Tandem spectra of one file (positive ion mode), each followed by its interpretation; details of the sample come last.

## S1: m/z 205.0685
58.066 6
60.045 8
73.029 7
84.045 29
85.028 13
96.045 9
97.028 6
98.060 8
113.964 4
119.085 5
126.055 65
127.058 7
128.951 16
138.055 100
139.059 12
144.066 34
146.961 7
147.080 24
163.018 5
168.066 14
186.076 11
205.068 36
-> Ion formula probably C6H14NaO6+. Another ion of the same compound would help confirm this. Some main peaks are unassigned, so the spectrum may be mixed. Eluted at 17 s.

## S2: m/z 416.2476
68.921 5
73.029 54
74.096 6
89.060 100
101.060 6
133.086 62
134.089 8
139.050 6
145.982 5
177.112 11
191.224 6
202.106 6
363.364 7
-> Ion C17H38NO10+, likely [M+NH4]+ of C17H34O10; structure open. Likely class: Carboxylic acids and derivatives. Eluted at 148 s.
Annotated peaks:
- 73.029 = C3H5O2+
- 89.060 = C4H9O2+
- 101.060 = C5H9O2+
- 133.086 = C6H13O3+
- 177.112 = C8H17O4+
- 202.106 = C9H16NO4+
Possible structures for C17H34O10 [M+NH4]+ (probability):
- O=COCCOCCOCCOCCOCCOCCOCCOCCO (in silico) (21%)
- none of these (79%)

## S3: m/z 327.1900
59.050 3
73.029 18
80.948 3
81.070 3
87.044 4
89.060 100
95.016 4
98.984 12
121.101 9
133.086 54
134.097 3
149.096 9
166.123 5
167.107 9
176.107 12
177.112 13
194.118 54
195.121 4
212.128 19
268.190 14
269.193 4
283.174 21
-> By mass alone: 121.101 C9H13+, 89.060 C4H9O2+, 73.029 C3H5O2+. Often a marker: 89.060 (polyethylene glycol unit); isomers are possible. Candidate ion formulas, none certain: C16H27N2O5+, score 0.09. Eluted at 243 s.

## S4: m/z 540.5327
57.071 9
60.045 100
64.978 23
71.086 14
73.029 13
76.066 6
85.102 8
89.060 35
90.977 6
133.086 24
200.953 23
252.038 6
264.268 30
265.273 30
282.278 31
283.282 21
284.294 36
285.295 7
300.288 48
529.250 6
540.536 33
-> By mass alone: 89.060 C4H9O2+, 85.102 C6H13+, 73.029 C3H5O2+, 71.086 C5H11+, 60.045 C2H6NO+, 57.071 C4H9+. Often a marker: 89.060 (polyethylene glycol unit); isomers are possible. Eluted at 311 s.

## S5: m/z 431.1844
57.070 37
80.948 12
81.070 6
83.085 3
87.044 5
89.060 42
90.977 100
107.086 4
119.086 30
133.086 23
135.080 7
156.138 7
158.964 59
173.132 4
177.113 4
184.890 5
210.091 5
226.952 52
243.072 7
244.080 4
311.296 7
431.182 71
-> Ion formula probably C18H36N2NaO2S3+. Another ion of the same compound would help confirm this. Some main peaks are unassigned, so the spectrum may be mixed. Eluted at 313 s.

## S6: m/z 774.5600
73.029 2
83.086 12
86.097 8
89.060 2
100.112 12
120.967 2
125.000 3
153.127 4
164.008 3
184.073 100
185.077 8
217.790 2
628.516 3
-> Ion C42H81NO9P+, likely [M+H]+ of C42H80NO9P; structure open. Likely class: Glycerophospholipids. Eluted at 317 s.
Annotated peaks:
- 83.086 = C6H11+
- 86.097 = C5H12N+
- 100.112 = C6H14N+
- 184.073 = C5H15NO4P+

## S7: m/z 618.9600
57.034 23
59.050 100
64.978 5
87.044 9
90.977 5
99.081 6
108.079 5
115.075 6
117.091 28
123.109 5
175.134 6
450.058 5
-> By mass alone: 87.044 C4H7O2+, 59.050 C3H7O+, 57.034 C3H5O+. Eluted at 425 s.

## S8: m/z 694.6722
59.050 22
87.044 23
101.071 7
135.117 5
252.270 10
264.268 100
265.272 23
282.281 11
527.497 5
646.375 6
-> Ion formula probably C44H88NO4+. Another ion of the same compound would help confirm this. Eluted at 451 s.
Annotated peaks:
- 59.050 = C3H7O+
- 87.044 = C4H7O2+
- 135.117 = C10H15+
- 252.270 = C17H34N+
- 264.268 = C18H34N+
- 282.281 = C18H36NO+

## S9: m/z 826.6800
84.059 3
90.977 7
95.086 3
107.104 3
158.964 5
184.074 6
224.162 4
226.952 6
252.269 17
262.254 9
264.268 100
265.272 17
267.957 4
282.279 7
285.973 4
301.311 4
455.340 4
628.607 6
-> Likely the lipid HexCer 42:2;O3 (C48H91NO9, [M+H]+). Eluted at 461 s.
Annotated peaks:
- 252.269 = C17H34N+
- 262.254 = C18H32N+
- 264.268 = C18H34N+
- 282.279 = C18H36NO+
- 301.311 = C19H41O2+
- 628.607 = C42H78NO2+

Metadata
Mass spectrometer: Q Exactive
Run type: blank
Method: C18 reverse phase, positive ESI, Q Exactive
